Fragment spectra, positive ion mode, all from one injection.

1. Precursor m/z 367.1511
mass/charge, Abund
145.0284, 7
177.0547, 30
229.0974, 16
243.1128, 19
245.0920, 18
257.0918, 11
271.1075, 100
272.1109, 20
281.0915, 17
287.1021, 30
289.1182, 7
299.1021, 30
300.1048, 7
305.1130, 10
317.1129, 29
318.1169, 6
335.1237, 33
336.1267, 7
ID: C17H23N2O7+; most likely C17H22N2O7 as [M+H]+. No structure assigned. Retention 1.9 min.
Peak formulas, by exact mass: m/z 145.0284 C9H5O2+ | m/z 177.0547 C10H9O3+ | m/z 229.0974 C13H13N2O2+ | m/z 243.1128 C14H15N2O2+ | m/z 245.0920 C13H13N2O3+ | m/z 257.0918 C14H13N2O3+ | m/z 271.1075 C15H15N2O3+ | m/z 281.0915 C16H13N2O3+ | m/z 287.1021 C15H15N2O4+ | m/z 289.1182 C15H17N2O4+ | m/z 299.1021 C16H15N2O4+ | m/z 305.1130 C15H17N2O5+ | m/z 317.1129 C16H17N2O5+ | m/z 335.1237 C16H19N2O6+

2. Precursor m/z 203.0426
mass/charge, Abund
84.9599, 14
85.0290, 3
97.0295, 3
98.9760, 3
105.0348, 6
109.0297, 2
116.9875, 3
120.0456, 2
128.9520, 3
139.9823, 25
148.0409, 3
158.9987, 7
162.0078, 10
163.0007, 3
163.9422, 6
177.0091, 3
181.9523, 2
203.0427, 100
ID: Reads as inorganic or metal-containing ion. This scan alone may not settle the call. Retention 1.8 min.

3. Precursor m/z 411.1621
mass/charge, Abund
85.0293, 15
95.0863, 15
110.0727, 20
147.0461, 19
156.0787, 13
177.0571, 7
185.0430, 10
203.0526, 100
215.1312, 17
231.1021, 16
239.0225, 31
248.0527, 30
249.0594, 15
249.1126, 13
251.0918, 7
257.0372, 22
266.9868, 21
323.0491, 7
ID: Small ions: 95.0863 C7H11+, 85.0293 C4H5O2+. Retention 1.9 min.

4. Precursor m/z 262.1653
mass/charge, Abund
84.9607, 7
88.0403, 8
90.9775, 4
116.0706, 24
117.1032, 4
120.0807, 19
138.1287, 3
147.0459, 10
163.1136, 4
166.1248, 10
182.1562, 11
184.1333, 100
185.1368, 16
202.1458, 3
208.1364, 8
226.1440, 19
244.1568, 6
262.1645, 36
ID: C12H24NO5+; most likely C12H23NO5 as [M+H]+. No structure assigned. This scan alone may not settle the call. Retention 1.9 min.
Peak formulas, by exact mass: m/z 116.0706 C5H10NO2+ | m/z 120.0807 C8H10N+ | m/z 184.1333 C10H18NO2+ | m/z 226.1440 C12H20NO3+ | m/z 262.1645 precursor

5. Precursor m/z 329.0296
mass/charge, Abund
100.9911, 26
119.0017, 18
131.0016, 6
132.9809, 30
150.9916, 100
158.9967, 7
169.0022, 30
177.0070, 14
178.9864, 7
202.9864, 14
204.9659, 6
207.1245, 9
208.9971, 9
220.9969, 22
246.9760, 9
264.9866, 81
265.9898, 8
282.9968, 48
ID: Probably not a sample metabolite as such: calcium adduct ion, CaC10H13N2O8+. Retention 1.9 min.

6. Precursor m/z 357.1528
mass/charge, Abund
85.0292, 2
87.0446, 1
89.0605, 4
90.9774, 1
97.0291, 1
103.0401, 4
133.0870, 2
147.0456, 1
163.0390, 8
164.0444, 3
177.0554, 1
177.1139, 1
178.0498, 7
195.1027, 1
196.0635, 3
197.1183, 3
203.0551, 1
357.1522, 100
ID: Small ions: 97.0291 C5H5O2+, 89.0605 C4H9O2+, 87.0446 C4H7O2+, 85.0292 C4H5O2+. Often a marker: 89.0605 (polyethylene glycol unit); isomers are possible. Retention 1.8 min.

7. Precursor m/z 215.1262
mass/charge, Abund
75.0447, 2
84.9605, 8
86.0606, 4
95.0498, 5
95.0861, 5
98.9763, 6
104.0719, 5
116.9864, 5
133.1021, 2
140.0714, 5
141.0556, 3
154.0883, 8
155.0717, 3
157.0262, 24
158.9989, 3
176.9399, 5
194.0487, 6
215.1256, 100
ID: Small ions: 141.0556 C7H9O3+, 140.0714 C7H10NO2+, 75.0447 C3H7O2+. Retention 1.8 min.

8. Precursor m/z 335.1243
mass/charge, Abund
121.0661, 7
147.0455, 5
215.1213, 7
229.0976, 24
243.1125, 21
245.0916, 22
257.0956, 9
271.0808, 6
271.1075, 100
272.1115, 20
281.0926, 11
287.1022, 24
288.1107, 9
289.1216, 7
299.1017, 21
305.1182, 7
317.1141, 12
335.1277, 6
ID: C16H19N2O6+; most likely C16H18N2O6 as [M+H]+. No structure assigned. Retention 1.9 min.
Peak formulas, by exact mass: m/z 229.0976 C13H13N2O2+ | m/z 243.1125 C14H15N2O2+ | m/z 245.0916 C13H13N2O3+ | m/z 271.1075 C15H15N2O3+ | m/z 281.0926 C16H13N2O3+ | m/z 287.1022 C15H15N2O4+ | m/z 299.1017 C16H15N2O4+ | m/z 317.1141 C16H17N2O5+ | m/z 335.1277 precursor

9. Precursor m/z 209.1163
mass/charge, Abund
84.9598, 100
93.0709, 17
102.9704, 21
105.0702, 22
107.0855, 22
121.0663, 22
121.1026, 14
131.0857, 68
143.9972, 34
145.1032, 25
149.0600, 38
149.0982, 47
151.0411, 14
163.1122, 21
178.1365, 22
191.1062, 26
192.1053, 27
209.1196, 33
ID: Ion formula probably C12H17O3+. This scan alone may not settle the call. Much of the strong signal is not assigned to this ion. Retention 1.8 min.

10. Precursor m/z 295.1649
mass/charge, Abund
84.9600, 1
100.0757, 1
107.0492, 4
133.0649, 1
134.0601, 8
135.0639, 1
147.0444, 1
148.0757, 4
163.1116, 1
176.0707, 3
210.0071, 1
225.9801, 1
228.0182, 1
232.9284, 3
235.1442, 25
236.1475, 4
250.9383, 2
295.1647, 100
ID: Tentatively H-Tyr-Leu-OH, CC(C)CC(NC(=O)C(N)Cc1ccc(O)cc1)C(=O)O or a related isomer (C15H22N2O4, [M+H]+). This scan alone may not settle the call. Retention 1.8 min.
Peak formulas, by exact mass: m/z 107.0492 C7H7O+ | m/z 133.0649 C9H9O+ | m/z 134.0601 C8H8NO+ | m/z 148.0757 C9H10NO+ | m/z 176.0707 C10H10NO2+ | m/z 235.1442 C13H19N2O2+ | m/z 295.1647 precursor
Candidates for C15H22N2O4 [M+H]+, with the chance of each: 5% H-Tyr-Leu-OH, CC(C)CC(NC(=O)C(N)Cc1ccc(O)cc1)C(=O)O | 5% H-Tyr-Ile-OH, CCC(C)C(NC(=O)C(N)Cc1ccc(O)cc1)C(=O)O | 3% CCCCC(NC(=O)C(N)Cc1ccc(O)cc1)C(=O)O | 87% none of these

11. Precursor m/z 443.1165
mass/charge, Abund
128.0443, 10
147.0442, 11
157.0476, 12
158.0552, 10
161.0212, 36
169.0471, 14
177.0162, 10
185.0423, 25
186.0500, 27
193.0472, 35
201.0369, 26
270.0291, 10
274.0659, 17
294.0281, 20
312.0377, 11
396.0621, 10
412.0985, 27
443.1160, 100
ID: C17H24NaO12+; most likely C17H24O12 as [M+Na]+. No structure assigned. This scan alone may not settle the call. Retention 1.9 min.
Peak formulas, by exact mass: m/z 147.0442 C9H7O2+ | m/z 157.0476 C5H10NaO4+ | m/z 161.0212 C7H6NaO3+ | m/z 169.0471 C6H10NaO4+ | m/z 177.0162 C7H6NaO4+ | m/z 185.0423 C6H10NaO5+ | m/z 193.0472 C8H10NaO4+ | m/z 201.0369 C6H10NaO6+ | m/z 412.0985 C16H21NaO11+• | m/z 443.1160 precursor

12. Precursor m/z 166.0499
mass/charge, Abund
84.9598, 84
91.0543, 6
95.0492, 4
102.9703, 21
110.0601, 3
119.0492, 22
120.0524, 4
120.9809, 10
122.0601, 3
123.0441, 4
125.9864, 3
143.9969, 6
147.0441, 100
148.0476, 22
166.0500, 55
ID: Probably not a sample metabolite as such: calcium adduct ion, CaC3H11N4Na+. Retention 1.9 min.

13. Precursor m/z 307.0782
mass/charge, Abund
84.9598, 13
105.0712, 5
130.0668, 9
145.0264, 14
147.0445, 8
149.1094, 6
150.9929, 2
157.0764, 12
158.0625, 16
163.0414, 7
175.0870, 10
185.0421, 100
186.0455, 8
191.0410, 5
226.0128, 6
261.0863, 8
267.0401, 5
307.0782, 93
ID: Tentatively Benzoyl-beta-D-glucoside, O=C(OC1OC(CO)C(O)C(O)C1O)c1ccccc1 or a related isomer (C13H16O7, [M+Na]+). Another ion of the same compound would help confirm this. Retention 1.8 min.
Peak formulas, by exact mass: m/z 145.0264 C7H6NaO2+ | m/z 147.0445 C9H7O2+ | m/z 185.0421 C6H10NaO5+ | m/z 307.0782 precursor

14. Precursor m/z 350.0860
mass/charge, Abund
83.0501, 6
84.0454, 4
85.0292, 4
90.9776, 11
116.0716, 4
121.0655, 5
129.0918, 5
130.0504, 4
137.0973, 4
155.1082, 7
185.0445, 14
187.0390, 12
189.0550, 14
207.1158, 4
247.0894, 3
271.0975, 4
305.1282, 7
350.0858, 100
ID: [M+H]+ of C16H15NO8; best candidate, uncertain: Cc1cc(=O)oc2cc(OCC(=O)NC(CC(=O)O)C(=O)O)ccc12. Retention 1.8 min.
Peak formulas, by exact mass: m/z 83.0501 C5H7O+ | m/z 84.0454 C4H6NO+ | m/z 85.0292 C4H5O2+ | m/z 116.0716 C5H10NO2+ | m/z 121.0655 C8H9O+ | m/z 130.0504 C5H8NO3+ | m/z 185.0445 C8H9O5+ | m/z 187.0390 C11H7O3+ | m/z 189.0550 C11H9O3+ | m/z 350.0858 precursor
Candidates for C16H15NO8 [M+H]+, with the chance of each: 56% Cc1cc(=O)oc2cc(OCC(=O)NC(CC(=O)O)C(=O)O)ccc12 | 44% none of these

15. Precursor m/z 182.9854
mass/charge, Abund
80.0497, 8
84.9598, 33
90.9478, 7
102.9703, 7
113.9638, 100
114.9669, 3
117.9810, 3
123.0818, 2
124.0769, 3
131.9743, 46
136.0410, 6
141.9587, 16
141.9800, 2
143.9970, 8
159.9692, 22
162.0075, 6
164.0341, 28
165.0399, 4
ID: Reads as inorganic or metal-containing ion. Retention 1.9 min.

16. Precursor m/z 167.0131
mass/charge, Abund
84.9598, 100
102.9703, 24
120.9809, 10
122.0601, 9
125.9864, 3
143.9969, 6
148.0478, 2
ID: Reads as inorganic or metal-containing ion. Retention 1.9 min.

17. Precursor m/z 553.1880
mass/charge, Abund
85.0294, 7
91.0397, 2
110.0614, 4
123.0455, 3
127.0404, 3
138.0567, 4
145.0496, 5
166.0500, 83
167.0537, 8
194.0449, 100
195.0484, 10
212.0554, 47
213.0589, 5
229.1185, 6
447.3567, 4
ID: Tentatively DIBOA dihexose, COc1ccc2c(c1)OC(OC1OC(CO)C(O)C(OC3OC(CO)C(O)C(O)C3O)C1O)C(=O)N2O or a related isomer (C21H29NO15, [M+NH4]+). Likely class: Benzoxazines. Retention 1.8 min.
Peak formulas, by exact mass: m/z 85.0294 C4H5O2+ | m/z 145.0496 C6H9O4+ | m/z 166.0500 C8H8NO3+ | m/z 194.0449 C9H8NO4+ | m/z 212.0554 C9H10NO5+ | m/z 229.1185 C10H17N2O4+
Candidates for C21H29NO15 [M+NH4]+, with the chance of each: 26% DIBOA dihexose, COc1ccc2c(c1)OC(OC1OC(CO)C(O)C(OC3OC(CO)C(O)C(O)C3O)C1O)C(=O)N2O | 13% COc1ccc2c(c1)OC(OC1OC(CO)C(O)C(O)C1O)C(=O)N2OC1OC(CO)C(O)C(O)C1O | 5% COc1ccc2c(c1)OC(OC1OC(COC3OC(CO)C(O)C(O)C3O)C(O)C(O)C1O)C(=O)N2O (in silico) | 3% COc1ccc2c(c1)OC(OC1OC(CO)C(OC3OC(CO)C(O)C(O)C3O)C(O)C1O)C(=O)N2O (in silico) | 3% DIMBOA + O-Hex-Hex, COc1ccc2c(c1)OC(OC1OC(CO)C(O)C(O)C1OC1OC(CO)C(O)C(O)C1O)C(=O)N2O (in silico) | 50% none of these

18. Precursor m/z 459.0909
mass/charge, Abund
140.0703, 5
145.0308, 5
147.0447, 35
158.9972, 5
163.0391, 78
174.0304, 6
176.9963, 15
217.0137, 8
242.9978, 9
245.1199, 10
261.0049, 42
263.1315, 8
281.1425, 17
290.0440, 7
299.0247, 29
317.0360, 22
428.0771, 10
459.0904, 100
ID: Ion formula probably C17H24KO12+. Another ion of the same compound would help confirm this. Retention 1.9 min.
Peak formulas, by exact mass: m/z 147.0447 C9H7O2+ | m/z 163.0391 C9H7O3+ | m/z 242.9978 C5H7O11+ | m/z 299.0247 C8H11O12+ | m/z 459.0904 precursor

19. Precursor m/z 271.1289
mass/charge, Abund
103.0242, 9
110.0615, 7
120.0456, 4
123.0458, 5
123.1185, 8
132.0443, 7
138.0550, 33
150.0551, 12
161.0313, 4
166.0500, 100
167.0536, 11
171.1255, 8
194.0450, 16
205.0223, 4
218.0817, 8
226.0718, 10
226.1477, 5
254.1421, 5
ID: Ion formula probably C12H19N2O5+. Retention 1.9 min.
Peak formulas, by exact mass: m/z 132.0443 C8H6NO+ | m/z 138.0550 C7H8NO2+ | m/z 150.0551 C8H8NO2+ | m/z 166.0500 C8H8NO3+ | m/z 194.0450 C9H8NO4+ | m/z 218.0817 C12H12NO3+ | m/z 226.0718 C10H12NO5+
Candidates for C12H15NO5 [M+NH4]+, with the chance of each: 11% CCOC1Oc2cc(OC)ccc2N(OC)C1=O (in silico) | 89% none of these

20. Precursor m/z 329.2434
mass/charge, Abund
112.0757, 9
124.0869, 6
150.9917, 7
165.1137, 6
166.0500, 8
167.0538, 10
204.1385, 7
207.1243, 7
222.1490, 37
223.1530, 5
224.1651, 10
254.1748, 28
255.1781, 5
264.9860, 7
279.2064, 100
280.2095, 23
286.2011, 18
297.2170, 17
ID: Ion formula probably C17H33N2O4+. Retention 1.8 min.
Peak formulas, by exact mass: m/z 112.0757 C6H10NO+ | m/z 166.0500 C8H8NO3+ | m/z 224.1651 C13H22NO2+ | m/z 254.1748 C14H24NO3+ | m/z 279.2064 C16H27N2O2+ | m/z 286.2011 C15H28NO4+ | m/z 297.2170 C16H29N2O3+

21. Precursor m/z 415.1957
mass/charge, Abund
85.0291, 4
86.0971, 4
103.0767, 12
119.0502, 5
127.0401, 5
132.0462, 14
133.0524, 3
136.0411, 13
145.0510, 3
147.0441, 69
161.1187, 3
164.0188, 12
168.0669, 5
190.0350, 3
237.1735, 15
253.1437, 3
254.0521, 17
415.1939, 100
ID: Small ions: 86.0971 C5H12N+, 85.0291 C4H5O2+. Retention 1.9 min.

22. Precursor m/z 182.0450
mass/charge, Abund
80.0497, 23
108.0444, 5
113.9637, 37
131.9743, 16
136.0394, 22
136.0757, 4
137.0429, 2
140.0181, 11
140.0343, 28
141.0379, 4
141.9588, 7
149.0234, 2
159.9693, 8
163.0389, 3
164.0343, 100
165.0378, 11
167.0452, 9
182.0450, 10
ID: [M+H]+ of C8H7NO4; probably DIBOA, O=C1C(O)Oc2ccccc2N1O or a near isomer. Retention 1.8 min.
Peak formulas, by exact mass: m/z 80.0497 C5H6N+ | m/z 108.0444 C6H6NO+ | m/z 136.0394 C7H6NO2+ | m/z 140.0343 C6H6NO3+ | m/z 164.0343 C8H6NO3+ | m/z 182.0450 precursor
Candidates for C8H7NO4 [M+H]+, with the chance of each: 36% DIBOA, O=C1C(O)Oc2ccccc2N1O | 4% O=C1Nc2ccc(O)cc2OC1O | 60% none of these

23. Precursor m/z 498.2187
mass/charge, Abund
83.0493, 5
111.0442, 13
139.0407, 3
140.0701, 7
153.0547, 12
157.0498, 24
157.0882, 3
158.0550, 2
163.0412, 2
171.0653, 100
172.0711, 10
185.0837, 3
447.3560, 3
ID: C20H36NO13+; most likely C20H32O13 as [M+NH4]+. No structure assigned. Retention 1.9 min.
Peak formulas, by exact mass: m/z 83.0493 C5H7O+ | m/z 111.0442 C6H7O2+ | m/z 153.0547 C8H9O3+ | m/z 157.0498 C7H9O4+ | m/z 171.0653 C8H11O4+

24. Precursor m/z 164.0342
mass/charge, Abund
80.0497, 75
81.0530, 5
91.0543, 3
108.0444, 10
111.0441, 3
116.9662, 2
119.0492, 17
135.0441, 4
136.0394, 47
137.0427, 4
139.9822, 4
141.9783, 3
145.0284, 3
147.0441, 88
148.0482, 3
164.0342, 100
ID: Ion formula probably C8H6NO3+. Retention 1.8 min.
Peak formulas, by exact mass: m/z 80.0497 C5H6N+ | m/z 108.0444 C6H6NO+ | m/z 136.0394 C7H6NO2+ | m/z 164.0342 precursor

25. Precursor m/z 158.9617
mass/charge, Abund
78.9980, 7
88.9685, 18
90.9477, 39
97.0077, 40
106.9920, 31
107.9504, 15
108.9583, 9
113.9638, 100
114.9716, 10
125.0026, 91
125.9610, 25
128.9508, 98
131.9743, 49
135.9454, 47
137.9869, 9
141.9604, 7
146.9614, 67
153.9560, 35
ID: Reads as inorganic or metal-containing ion. Retention 1.9 min.

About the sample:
Organism or sample type: Zea mays with Bacillus subtilis
Mass spectrometer: Q-Exactive
Preparation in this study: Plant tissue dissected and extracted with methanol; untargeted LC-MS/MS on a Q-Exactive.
Treatment: Bacillus subtilis inoculation
Material: corn plant tissue
Extract: methanol
Study: Corn-Bacillus Interaction V
